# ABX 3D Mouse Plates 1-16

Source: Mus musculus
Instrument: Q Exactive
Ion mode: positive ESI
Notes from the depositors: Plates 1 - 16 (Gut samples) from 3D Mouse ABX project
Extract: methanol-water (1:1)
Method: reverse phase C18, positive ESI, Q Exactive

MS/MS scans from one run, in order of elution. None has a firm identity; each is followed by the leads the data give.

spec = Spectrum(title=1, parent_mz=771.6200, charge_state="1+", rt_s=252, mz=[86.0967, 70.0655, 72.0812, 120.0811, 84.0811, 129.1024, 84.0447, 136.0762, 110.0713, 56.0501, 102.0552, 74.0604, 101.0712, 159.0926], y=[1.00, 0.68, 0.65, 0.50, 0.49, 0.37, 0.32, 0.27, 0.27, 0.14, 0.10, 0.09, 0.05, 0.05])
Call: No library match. No confident formula. By mass alone: 136.0762 C8H10NO+, 129.1024 C6H13N2O+, 120.0811 C8H10N+, 110.0713 C5H8N3+, 102.0552 C4H8NO2+, 101.0712 C4H9N2O+, 86.0967 C5H12N+, 84.0811 C5H10N+, 84.0447 C4H6NO+, 74.0604 C3H8NO+, 72.0812 C4H10N+, 70.0655 C4H8N+, 56.0501 C3H6N+. Possible markers: 136.0762 (tyrosine immonium), 120.0811 (phenylalanine immonium), 110.0713 (histidine immonium).

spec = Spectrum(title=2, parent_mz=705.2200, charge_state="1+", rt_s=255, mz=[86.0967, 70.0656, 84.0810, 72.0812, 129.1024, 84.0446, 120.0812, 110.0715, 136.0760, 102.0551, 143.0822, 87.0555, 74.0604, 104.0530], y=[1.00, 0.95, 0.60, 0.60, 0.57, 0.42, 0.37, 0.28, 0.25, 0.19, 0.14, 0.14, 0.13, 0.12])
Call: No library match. Ranked ion formulas (unconfirmed): C38H33N4O10+ (score 0.09, explains 97%). By mass alone: 143.0822 C6H11N2O2+, 136.0760 C8H10NO+, 129.1024 C6H13N2O+, 120.0812 C8H10N+, 110.0715 C5H8N3+, 102.0551 C4H8NO2+, 87.0555 C3H7N2O+, 86.0967 C5H12N+, 84.0810 C5H10N+, 84.0446 C4H6NO+, 74.0604 C3H8NO+, 72.0812 C4H10N+, 70.0656 C4H8N+. Possible markers: 136.0760 (tyrosine immonium), 120.0812 (phenylalanine immonium), 110.0715 (histidine immonium).

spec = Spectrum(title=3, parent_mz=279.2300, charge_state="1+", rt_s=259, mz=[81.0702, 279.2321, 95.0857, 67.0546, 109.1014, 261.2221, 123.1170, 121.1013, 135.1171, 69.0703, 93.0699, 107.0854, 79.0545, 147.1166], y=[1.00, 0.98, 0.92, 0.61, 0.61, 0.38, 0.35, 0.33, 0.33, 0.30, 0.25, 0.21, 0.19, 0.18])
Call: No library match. No confident formula. By mass alone: 147.1166 C11H15+, 121.1013 C9H13+, 107.0854 C8H11+, 93.0699 C7H9+, 79.0545 C6H7+, 69.0703 C5H9+, 67.0546 C5H7+.

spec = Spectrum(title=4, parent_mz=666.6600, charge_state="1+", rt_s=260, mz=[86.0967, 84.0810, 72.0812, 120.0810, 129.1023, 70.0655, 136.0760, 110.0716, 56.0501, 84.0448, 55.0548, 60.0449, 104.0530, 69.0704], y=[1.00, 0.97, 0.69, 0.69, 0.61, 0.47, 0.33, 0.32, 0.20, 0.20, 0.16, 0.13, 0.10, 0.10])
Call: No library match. No confident formula. By mass alone: 136.0760 C8H10NO+, 129.1023 C6H13N2O+, 120.0810 C8H10N+, 110.0716 C5H8N3+, 86.0967 C5H12N+, 84.0810 C5H10N+, 84.0448 C4H6NO+, 72.0812 C4H10N+, 70.0655 C4H8N+, 69.0704 C5H9+, 60.0449 C2H6NO+, 56.0501 C3H6N+, 55.0548 C4H7+. Possible markers: 136.0760 (tyrosine immonium), 120.0810 (phenylalanine immonium), 110.0716 (histidine immonium).

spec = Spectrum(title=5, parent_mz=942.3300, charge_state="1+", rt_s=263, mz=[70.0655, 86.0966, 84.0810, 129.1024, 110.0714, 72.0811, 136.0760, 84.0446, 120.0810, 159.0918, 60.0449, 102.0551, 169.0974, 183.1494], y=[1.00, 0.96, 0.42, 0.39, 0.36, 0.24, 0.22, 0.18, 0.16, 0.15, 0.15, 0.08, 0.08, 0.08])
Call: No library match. No confident formula. By mass alone: 169.0974 C8H13N2O2+, 159.0918 C10H11N2+, 136.0760 C8H10NO+, 129.1024 C6H13N2O+, 120.0810 C8H10N+, 110.0714 C5H8N3+, 102.0551 C4H8NO2+, 86.0966 C5H12N+, 84.0810 C5H10N+, 84.0446 C4H6NO+, 72.0811 C4H10N+, 70.0655 C4H8N+, 60.0449 C2H6NO+. Possible markers: 136.0760 (tyrosine immonium), 120.0810 (phenylalanine immonium), 110.0714 (histidine immonium).

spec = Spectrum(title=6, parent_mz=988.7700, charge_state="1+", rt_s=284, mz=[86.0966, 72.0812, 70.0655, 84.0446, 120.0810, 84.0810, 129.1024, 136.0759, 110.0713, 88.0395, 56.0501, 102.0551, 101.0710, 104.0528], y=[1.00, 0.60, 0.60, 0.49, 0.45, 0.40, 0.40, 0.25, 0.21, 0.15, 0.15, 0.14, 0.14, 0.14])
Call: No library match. No confident formula. By mass alone: 136.0759 C8H10NO+, 129.1024 C6H13N2O+, 120.0810 C8H10N+, 110.0713 C5H8N3+, 102.0551 C4H8NO2+, 101.0710 C4H9N2O+, 88.0395 C3H6NO2+, 86.0966 C5H12N+, 84.0810 C5H10N+, 84.0446 C4H6NO+, 72.0812 C4H10N+, 70.0655 C4H8N+, 56.0501 C3H6N+. Possible markers: 136.0759 (tyrosine immonium), 120.0810 (phenylalanine immonium), 110.0713 (histidine immonium).

spec = Spectrum(title=7, parent_mz=389.2700, charge_state="1+", rt_s=292, mz=[389.2694, 353.2482, 335.2370, 371.2606, 175.1119, 159.1172, 147.1168, 135.1169, 95.0857, 81.0701, 107.0856, 105.0703, 109.1012, 161.0969], y=[1.00, 0.32, 0.17, 0.16, 0.08, 0.07, 0.07, 0.07, 0.06, 0.06, 0.05, 0.05, 0.05, 0.05], ann=["C24H37O4+ precursor", "C24H33O2+ (loss of 2 H2O)", "C24H31O+ (loss of 3 H2O)", "", "C12H15O+", "C12H15+", "C11H15+", "C10H15+", "C7H11+", "C6H9+", "C8H11+", "C8H9+", "C8H13+", "C11H13O+"])
Call: Likely CC(CCC(=O)O)C1CCC2C3C(O)C(O)C4CC(O)CCC4(C)C3CC(O)C12C or a close isomer (C24H40O6, [M+H-2H2O]+).
Possible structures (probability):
  3beta,7alpha,12alpha-Trihydroxychol-5-en-24-oic Acid, CC(CCC(=O)O)C1CCC2C3C(O)C=C4CC(O)CCC4(C)C3CC(O)C12C as [M+H-H2O]+: 11%
  CC(CCC(=O)O)C1CCC2C3C(O)C(O)C4CC(O)CCC4(C)C3CC(O)C12C as [M+H-2H2O]+: 5%
  CC(CCC(=O)O)C1CCC2C3C(=O)C(O)C4CC(O)CCC4(C)C3CCC12C as [M+H-H2O]+: 4%
  something else: 80%

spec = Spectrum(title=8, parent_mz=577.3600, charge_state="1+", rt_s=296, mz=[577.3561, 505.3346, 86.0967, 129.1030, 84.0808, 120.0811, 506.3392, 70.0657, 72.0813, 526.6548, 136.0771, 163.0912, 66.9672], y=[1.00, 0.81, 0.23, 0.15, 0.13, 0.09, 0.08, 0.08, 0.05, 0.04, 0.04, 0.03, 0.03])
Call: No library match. No confident formula. By mass alone: 129.1030 C6H13N2O+, 120.0811 C8H10N+, 86.0967 C5H12N+, 84.0808 C5H10N+, 72.0813 C4H10N+, 70.0657 C4H8N+. Possible markers: 86.0967 (leucine or isoleucine immonium), 84.0808 (lysine or pipecolate immonium).

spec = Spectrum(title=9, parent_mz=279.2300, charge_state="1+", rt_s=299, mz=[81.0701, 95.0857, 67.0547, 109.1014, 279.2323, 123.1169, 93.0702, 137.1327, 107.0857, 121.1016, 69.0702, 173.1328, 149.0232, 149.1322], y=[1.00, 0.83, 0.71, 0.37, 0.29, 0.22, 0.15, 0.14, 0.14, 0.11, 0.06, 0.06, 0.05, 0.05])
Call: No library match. No confident formula. By mass alone: 149.1322 C11H17+, 123.1169 C9H15+, 107.0857 C8H11+, 69.0702 C5H9+, 67.0547 C5H7+.

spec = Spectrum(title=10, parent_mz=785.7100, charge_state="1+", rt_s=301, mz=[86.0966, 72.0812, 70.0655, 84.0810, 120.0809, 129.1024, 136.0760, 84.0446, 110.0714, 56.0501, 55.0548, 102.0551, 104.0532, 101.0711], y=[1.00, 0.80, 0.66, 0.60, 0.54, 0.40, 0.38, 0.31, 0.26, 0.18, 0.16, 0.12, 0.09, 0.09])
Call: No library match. No confident formula. By mass alone: 136.0760 C8H10NO+, 129.1024 C6H13N2O+, 120.0809 C8H10N+, 110.0714 C5H8N3+, 102.0551 C4H8NO2+, 101.0711 C4H9N2O+, 86.0966 C5H12N+, 84.0810 C5H10N+, 84.0446 C4H6NO+, 72.0812 C4H10N+, 70.0655 C4H8N+, 56.0501 C3H6N+, 55.0548 C4H7+. Possible markers: 136.0760 (tyrosine immonium), 120.0809 (phenylalanine immonium), 110.0714 (histidine immonium).

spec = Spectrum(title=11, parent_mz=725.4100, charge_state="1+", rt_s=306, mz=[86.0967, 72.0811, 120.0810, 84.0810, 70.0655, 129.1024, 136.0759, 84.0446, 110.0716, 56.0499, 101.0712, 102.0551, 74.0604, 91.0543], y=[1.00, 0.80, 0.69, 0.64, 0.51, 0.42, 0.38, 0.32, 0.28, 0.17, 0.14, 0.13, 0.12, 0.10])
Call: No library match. No confident formula. By mass alone: 136.0759 C8H10NO+, 129.1024 C6H13N2O+, 120.0810 C8H10N+, 110.0716 C5H8N3+, 102.0551 C4H8NO2+, 101.0712 C4H9N2O+, 91.0543 C7H7+, 86.0967 C5H12N+, 84.0810 C5H10N+, 84.0446 C4H6NO+, 74.0604 C3H8NO+, 72.0811 C4H10N+, 70.0655 C4H8N+, 56.0499 C3H6N+. Possible markers: 136.0759 (tyrosine immonium), 120.0810 (phenylalanine immonium), 110.0716 (histidine immonium).

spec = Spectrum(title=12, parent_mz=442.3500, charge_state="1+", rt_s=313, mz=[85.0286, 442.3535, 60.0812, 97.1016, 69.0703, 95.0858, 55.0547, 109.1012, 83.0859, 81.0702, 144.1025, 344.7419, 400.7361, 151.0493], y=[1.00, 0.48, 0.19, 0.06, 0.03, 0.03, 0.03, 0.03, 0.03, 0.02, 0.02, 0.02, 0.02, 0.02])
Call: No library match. Ranked ion formulas (unconfirmed): C23H49NNaO5+ (score 0.09, explains 85%). By mass alone: 97.1016 C7H13+, 85.0286 C4H5O2+, 60.0812 C3H10N+. Possible markers: 85.0286 (the acylcarnitine marker).

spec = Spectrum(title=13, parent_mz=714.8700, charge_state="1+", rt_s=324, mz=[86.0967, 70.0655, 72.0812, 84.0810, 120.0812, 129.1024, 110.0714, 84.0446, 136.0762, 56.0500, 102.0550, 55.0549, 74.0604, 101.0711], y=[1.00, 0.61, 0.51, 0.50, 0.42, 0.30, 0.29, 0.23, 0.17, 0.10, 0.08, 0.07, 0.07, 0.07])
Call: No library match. No confident formula. By mass alone: 136.0762 C8H10NO+, 129.1024 C6H13N2O+, 120.0812 C8H10N+, 110.0714 C5H8N3+, 102.0550 C4H8NO2+, 101.0711 C4H9N2O+, 86.0967 C5H12N+, 84.0810 C5H10N+, 84.0446 C4H6NO+, 74.0604 C3H8NO+, 72.0812 C4H10N+, 70.0655 C4H8N+, 56.0500 C3H6N+, 55.0549 C4H7+. Possible markers: 136.0762 (tyrosine immonium), 120.0812 (phenylalanine immonium), 110.0714 (histidine immonium).

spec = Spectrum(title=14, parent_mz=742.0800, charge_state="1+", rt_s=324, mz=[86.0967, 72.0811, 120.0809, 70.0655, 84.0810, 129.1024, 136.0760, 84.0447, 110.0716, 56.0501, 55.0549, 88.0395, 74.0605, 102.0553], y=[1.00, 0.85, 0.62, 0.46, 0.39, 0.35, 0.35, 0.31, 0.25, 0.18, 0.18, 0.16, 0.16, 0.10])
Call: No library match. No confident formula. By mass alone: 136.0760 C8H10NO+, 129.1024 C6H13N2O+, 120.0809 C8H10N+, 110.0716 C5H8N3+, 102.0553 C4H8NO2+, 88.0395 C3H6NO2+, 86.0967 C5H12N+, 84.0810 C5H10N+, 84.0447 C4H6NO+, 74.0605 C3H8NO+, 72.0811 C4H10N+, 70.0655 C4H8N+, 56.0501 C3H6N+, 55.0549 C4H7+. Possible markers: 136.0760 (tyrosine immonium), 120.0809 (phenylalanine immonium), 110.0716 (histidine immonium).

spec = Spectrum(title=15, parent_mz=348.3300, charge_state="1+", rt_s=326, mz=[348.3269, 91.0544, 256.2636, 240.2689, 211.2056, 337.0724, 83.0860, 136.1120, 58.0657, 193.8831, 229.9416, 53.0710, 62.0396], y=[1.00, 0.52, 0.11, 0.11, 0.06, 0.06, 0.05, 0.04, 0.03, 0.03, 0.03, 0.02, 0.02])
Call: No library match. No confident formula. By mass alone: 136.1120 C9H14N+, 91.0544 C7H7+, 83.0860 C6H11+, 58.0657 C3H8N+. Possible markers: 91.0544 (benzyl or tropylium).

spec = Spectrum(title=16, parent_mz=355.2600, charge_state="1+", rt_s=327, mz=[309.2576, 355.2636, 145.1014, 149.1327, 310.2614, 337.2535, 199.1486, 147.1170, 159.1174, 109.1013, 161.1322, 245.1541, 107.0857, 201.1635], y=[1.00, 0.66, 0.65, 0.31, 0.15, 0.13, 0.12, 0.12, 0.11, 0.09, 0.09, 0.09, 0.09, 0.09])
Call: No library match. No confident formula. By mass alone: 161.1322 C12H17+, 159.1174 C12H15+, 149.1327 C11H17+, 147.1170 C11H15+, 145.1014 C11H13+, 109.1013 C8H13+, 107.0857 C8H11+.

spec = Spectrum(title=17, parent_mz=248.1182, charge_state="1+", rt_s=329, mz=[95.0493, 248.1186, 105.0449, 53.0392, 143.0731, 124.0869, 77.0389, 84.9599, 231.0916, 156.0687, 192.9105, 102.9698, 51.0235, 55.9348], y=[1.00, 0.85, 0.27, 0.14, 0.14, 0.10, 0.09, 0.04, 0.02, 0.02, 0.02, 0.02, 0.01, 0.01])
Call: The ion is C16H14N3+.

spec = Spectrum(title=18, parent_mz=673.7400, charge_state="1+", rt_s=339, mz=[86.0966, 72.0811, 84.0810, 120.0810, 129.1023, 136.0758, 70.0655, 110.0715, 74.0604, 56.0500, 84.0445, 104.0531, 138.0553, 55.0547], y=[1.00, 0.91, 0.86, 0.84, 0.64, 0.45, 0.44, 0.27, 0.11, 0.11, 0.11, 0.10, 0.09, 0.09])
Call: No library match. No confident formula. By mass alone: 138.0553 C7H8NO2+, 136.0758 C8H10NO+, 129.1023 C6H13N2O+, 120.0810 C8H10N+, 110.0715 C5H8N3+, 86.0966 C5H12N+, 84.0810 C5H10N+, 84.0445 C4H6NO+, 74.0604 C3H8NO+, 72.0811 C4H10N+, 70.0655 C4H8N+, 56.0500 C3H6N+, 55.0547 C4H7+. Possible markers: 136.0758 (tyrosine immonium), 120.0810 (phenylalanine immonium), 110.0715 (histidine immonium).

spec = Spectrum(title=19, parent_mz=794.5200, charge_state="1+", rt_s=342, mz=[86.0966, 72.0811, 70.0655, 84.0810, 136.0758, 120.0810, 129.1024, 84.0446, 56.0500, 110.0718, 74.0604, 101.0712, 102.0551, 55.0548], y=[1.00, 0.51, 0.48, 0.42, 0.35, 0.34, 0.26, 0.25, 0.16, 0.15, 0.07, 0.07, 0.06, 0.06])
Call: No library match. No confident formula. By mass alone: 136.0758 C8H10NO+, 129.1024 C6H13N2O+, 120.0810 C8H10N+, 110.0718 C5H8N3+, 102.0551 C4H8NO2+, 101.0712 C4H9N2O+, 86.0966 C5H12N+, 84.0810 C5H10N+, 84.0446 C4H6NO+, 74.0604 C3H8NO+, 72.0811 C4H10N+, 70.0655 C4H8N+, 56.0500 C3H6N+, 55.0548 C4H7+. Possible markers: 136.0758 (tyrosine immonium), 120.0810 (phenylalanine immonium), 86.0966 (leucine or isoleucine immonium).

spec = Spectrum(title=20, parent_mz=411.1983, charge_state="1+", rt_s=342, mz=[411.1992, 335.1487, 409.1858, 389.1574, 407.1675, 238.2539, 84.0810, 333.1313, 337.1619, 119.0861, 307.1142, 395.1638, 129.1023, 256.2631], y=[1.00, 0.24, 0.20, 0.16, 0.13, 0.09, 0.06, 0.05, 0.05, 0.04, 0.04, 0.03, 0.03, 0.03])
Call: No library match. No confident formula. By mass alone: 129.1023 C6H13N2O+, 119.0861 C9H11+, 84.0810 C5H10N+. Possible markers: 84.0810 (lysine or pipecolate immonium).

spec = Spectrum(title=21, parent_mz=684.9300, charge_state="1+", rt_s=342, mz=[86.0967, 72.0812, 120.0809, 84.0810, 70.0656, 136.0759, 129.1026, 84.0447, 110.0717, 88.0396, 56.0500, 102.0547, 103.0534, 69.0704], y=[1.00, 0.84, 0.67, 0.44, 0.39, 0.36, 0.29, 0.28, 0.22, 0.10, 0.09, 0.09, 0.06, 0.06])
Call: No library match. No confident formula. By mass alone: 136.0759 C8H10NO+, 129.1026 C6H13N2O+, 120.0809 C8H10N+, 110.0717 C5H8N3+, 102.0547 C4H8NO2+, 88.0396 C3H6NO2+, 86.0967 C5H12N+, 84.0810 C5H10N+, 84.0447 C4H6NO+, 72.0812 C4H10N+, 70.0656 C4H8N+, 69.0704 C5H9+, 56.0500 C3H6N+. Possible markers: 136.0759 (tyrosine immonium), 120.0809 (phenylalanine immonium), 110.0717 (histidine immonium).

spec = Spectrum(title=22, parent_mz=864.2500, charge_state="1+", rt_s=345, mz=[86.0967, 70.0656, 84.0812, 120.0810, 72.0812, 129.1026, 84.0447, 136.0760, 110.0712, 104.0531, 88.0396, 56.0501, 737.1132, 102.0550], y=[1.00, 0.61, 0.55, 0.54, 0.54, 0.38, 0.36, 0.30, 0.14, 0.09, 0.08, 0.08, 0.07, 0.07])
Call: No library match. No confident formula. By mass alone: 136.0760 C8H10NO+, 129.1026 C6H13N2O+, 120.0810 C8H10N+, 110.0712 C5H8N3+, 102.0550 C4H8NO2+, 88.0396 C3H6NO2+, 86.0967 C5H12N+, 84.0812 C5H10N+, 84.0447 C4H6NO+, 72.0812 C4H10N+, 70.0656 C4H8N+, 56.0501 C3H6N+. Possible markers: 136.0760 (tyrosine immonium), 120.0810 (phenylalanine immonium), 86.0967 (leucine or isoleucine immonium).

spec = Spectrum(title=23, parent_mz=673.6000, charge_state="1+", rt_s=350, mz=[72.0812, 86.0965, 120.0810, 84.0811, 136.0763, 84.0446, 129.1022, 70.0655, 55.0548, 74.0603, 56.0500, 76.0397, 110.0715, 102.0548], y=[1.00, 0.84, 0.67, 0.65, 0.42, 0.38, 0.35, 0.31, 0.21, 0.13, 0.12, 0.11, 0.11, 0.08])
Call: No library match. No confident formula. By mass alone: 136.0763 C8H10NO+, 129.1022 C6H13N2O+, 120.0810 C8H10N+, 110.0715 C5H8N3+, 102.0548 C4H8NO2+, 86.0965 C5H12N+, 84.0811 C5H10N+, 84.0446 C4H6NO+, 76.0397 C2H6NO2+, 74.0603 C3H8NO+, 72.0812 C4H10N+, 70.0655 C4H8N+, 56.0500 C3H6N+, 55.0548 C4H7+. Possible markers: 136.0763 (tyrosine immonium), 120.0810 (phenylalanine immonium), 86.0965 (leucine or isoleucine immonium).

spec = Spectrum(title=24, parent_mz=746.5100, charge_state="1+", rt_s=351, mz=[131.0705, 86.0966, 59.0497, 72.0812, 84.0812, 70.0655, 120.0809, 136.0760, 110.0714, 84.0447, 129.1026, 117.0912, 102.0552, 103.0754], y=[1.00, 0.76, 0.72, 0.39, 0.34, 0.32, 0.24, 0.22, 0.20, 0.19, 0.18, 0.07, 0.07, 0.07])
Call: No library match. No confident formula. By mass alone: 136.0760 C8H10NO+, 131.0705 C6H11O3+, 129.1026 C6H13N2O+, 120.0809 C8H10N+, 117.0912 C6H13O2+, 110.0714 C5H8N3+, 103.0754 C5H11O2+, 102.0552 C4H8NO2+, 86.0966 C5H12N+, 84.0812 C5H10N+, 84.0447 C4H6NO+, 72.0812 C4H10N+, 70.0655 C4H8N+, 59.0497 C3H7O+. Possible markers: 136.0760 (tyrosine immonium), 120.0809 (phenylalanine immonium), 110.0714 (histidine immonium).

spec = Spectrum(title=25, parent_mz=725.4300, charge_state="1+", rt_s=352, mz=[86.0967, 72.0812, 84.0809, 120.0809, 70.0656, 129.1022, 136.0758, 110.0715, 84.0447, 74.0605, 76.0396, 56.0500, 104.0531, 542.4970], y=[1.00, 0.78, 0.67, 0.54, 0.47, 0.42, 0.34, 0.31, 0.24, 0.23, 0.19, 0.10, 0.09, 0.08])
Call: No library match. Ranked ion formulas (unconfirmed): C31H61N6O13+ (score 0.26, explains 92%). By mass alone: 136.0758 C8H10NO+, 129.1022 C6H13N2O+, 120.0809 C8H10N+, 110.0715 C5H8N3+, 86.0967 C5H12N+, 84.0809 C5H10N+, 84.0447 C4H6NO+, 76.0396 C2H6NO2+, 74.0605 C3H8NO+, 72.0812 C4H10N+, 70.0656 C4H8N+, 56.0500 C3H6N+. Possible markers: 136.0758 (tyrosine immonium), 120.0809 (phenylalanine immonium), 110.0715 (histidine immonium).

spec = Spectrum(title=26, parent_mz=200.2003, charge_state="1+", rt_s=357, mz=[200.2012, 88.0759, 102.0914, 57.0704, 74.0604, 74.0968, 116.1069, 100.0757, 71.0858, 128.9507, 83.0857, 69.0701, 171.9612, 177.9568], y=[1.00, 0.18, 0.11, 0.08, 0.05, 0.03, 0.03, 0.02, 0.02, 0.02, 0.01, 0.01, 0.01, 0.01], ann=["C12H26NO+ precursor", "C4H10NO+", "C5H12NO+ (loss of C7H14)", "C4H9+", "C3H8NO+", "C4H12N+", "C6H14NO+ (loss of C6H12)", "C5H10NO+", "C5H11+", "", "C6H11+", "C5H9+", "", ""])
Call: Likely Dodecanamide, CCCCCCCCCCCC(N)=O or a close isomer (C12H25NO, [M+H]+). Likely class: Fatty Acyls.
Possible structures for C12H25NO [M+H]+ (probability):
  Dodecanamide, CCCCCCCCCCCC(N)=O: 76%
  something else: 24%

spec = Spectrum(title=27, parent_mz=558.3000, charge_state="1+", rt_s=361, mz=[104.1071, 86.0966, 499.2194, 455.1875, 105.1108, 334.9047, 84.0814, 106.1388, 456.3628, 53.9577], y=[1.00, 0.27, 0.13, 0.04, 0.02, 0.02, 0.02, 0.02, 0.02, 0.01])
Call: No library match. Ranked ion formulas (unconfirmed): C38H40NO3+ (score 0.43, explains 64%). By mass alone: 104.1071 C5H14NO+, 86.0966 C5H12N+. Possible markers: 104.1071 (choline), 86.0966 (leucine or isoleucine immonium).

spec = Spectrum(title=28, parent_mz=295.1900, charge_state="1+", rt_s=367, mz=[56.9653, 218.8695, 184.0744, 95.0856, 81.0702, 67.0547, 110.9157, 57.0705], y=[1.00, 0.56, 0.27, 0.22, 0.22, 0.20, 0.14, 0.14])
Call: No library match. No confident formula. By mass alone: 95.0856 C7H11+, 81.0702 C6H9+, 67.0547 C5H7+, 57.0705 C4H9+.

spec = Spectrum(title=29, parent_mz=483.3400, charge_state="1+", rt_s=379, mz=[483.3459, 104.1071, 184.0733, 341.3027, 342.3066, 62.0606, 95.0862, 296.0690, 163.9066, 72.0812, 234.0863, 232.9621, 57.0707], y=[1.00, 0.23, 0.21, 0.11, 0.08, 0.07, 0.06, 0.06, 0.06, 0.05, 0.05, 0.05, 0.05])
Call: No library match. No confident formula. By mass alone: 104.1071 C5H14NO+, 95.0862 C7H11+, 72.0812 C4H10N+, 62.0606 C2H8NO+. Possible markers: 104.1071 (choline).
